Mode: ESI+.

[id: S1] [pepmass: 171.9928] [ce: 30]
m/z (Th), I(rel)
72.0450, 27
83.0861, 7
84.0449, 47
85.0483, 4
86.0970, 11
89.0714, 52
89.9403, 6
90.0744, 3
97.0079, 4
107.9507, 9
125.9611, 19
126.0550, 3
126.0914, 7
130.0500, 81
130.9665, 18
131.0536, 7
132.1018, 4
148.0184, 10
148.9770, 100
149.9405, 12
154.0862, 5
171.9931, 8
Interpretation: Not annotated. Retention time: 458 s.

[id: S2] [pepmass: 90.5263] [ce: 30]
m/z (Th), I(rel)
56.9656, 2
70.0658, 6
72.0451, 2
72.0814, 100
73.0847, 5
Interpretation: Unassigned. The spectrum may be mixed. Retention time: 458 s.

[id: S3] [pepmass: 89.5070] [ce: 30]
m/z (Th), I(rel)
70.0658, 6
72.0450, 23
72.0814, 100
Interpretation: Not annotated. The spectrum may be mixed. Retention time: 458 s.

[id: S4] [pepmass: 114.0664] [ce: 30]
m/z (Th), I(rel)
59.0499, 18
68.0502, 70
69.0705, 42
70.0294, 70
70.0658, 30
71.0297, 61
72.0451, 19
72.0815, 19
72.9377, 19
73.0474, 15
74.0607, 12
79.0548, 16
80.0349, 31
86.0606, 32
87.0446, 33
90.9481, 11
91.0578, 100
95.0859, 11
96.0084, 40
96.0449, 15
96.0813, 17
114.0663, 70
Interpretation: Best ion formula, uncertain: C4H8N3O+. This spectrum alone may not be enough to confirm it. The spectrum may be mixed. Retention time: 458 s.

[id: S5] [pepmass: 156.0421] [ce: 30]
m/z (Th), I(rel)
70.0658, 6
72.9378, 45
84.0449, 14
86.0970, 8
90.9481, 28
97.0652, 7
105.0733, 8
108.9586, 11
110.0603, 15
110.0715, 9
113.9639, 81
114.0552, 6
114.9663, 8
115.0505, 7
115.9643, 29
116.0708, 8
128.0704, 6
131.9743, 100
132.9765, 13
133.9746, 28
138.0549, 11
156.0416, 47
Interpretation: Best ion formula, uncertain: C8H7NNaO+. This ion alone may not settle the call. Some main peaks are unassigned, so the spectrum may be mixed. The spectrum may be mixed. Retention time: 458 s.

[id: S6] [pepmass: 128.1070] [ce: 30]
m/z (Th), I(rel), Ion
55.0550, 26, C4H7+ (loss of C3H7NO)
57.0455, 16, 
57.0707, 19, C4H9+ (loss of C3H5NO)
59.0499, 8, C3H7O+ (loss of C4H7N)
69.0706, 74, C5H9+ (loss of C2H5NO)
71.0498, 6, C4H7O+ (loss of C3H7N)
71.0862, 11, C5H11+ (loss of C2H3NO)
73.0654, 25, C4H9O+ (loss of C3H5N)
82.0657, 100, C5H8N+ (loss of C2H6O)
83.0499, 8, C5H7O+ (loss of C2H7N)
83.0609, 32, 
83.0861, 13, C6H11+ (loss of CH3NO)
84.0449, 47, C4H6NO+ (loss of C3H8)
84.0814, 6, C5H10N+ (loss of C2H4O)
86.0606, 15, C4H8NO+ (loss of C3H6)
86.0970, 16, C5H12N+ (loss of C2H2O)
100.0760, 39, C5H10NO+ (loss of C2H4)
110.0241, 9, 
110.0604, 29, 
111.0444, 6, 
111.1171, 21, 
128.1071, 41, C7H14NO+ (precursor)
Interpretation: Likely formula C7H13NO ([M+H]+, ion C7H14NO+). Confidence 0.76. The spectrum may be mixed. Retention time: 458 s.

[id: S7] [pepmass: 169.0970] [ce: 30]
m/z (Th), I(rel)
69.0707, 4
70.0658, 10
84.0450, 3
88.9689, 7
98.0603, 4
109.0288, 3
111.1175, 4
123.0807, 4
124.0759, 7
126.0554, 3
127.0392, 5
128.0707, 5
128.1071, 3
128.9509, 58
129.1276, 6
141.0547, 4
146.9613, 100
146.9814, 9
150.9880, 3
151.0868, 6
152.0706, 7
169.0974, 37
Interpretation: Best ion formula, uncertain: C8H13N2O2+. Some main peaks are unassigned, so the spectrum may be mixed. The spectrum may be mixed. Retention time: 458 s.

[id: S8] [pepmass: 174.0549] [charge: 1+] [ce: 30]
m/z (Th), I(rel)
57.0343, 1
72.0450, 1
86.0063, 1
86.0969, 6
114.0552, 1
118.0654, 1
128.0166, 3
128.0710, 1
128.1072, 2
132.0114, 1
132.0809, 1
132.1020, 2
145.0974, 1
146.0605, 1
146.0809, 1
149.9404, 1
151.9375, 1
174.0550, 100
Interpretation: Best ion formula, uncertain: C10H8NO2+. This spectrum alone may not be enough to confirm it. Retention time: 459 s.

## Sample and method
Organism: Mus musculus
Mass spectrometer: Thermo Q Exactive Orbitrap
Treatment: sham surgery
Strain: C57BL/6
Method: positive mode
Material: kidney
Time: day 21 after surgery
Sample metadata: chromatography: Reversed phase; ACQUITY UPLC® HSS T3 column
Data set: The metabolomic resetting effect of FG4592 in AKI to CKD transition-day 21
